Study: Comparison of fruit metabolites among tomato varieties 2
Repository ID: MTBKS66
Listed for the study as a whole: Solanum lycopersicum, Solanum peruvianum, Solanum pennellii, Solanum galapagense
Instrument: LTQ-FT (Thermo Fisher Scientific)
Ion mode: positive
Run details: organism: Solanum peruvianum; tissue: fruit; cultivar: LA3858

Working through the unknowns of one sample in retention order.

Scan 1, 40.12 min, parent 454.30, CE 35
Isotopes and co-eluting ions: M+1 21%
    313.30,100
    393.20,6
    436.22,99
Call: Ion formula probably C21H45NO7P+. Confidence 0.64.

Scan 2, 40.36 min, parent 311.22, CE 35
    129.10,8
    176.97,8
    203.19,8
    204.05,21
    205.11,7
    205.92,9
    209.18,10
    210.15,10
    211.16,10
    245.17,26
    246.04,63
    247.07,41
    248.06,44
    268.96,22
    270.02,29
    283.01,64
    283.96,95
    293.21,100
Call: Ion formula probably C18H31O4+. This spectrum alone may not be enough to confirm it.

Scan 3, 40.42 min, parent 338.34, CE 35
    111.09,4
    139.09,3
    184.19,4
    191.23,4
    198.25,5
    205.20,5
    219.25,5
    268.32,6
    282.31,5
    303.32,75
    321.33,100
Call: The ion is C22H44NO+. A better scan would help confirm this.
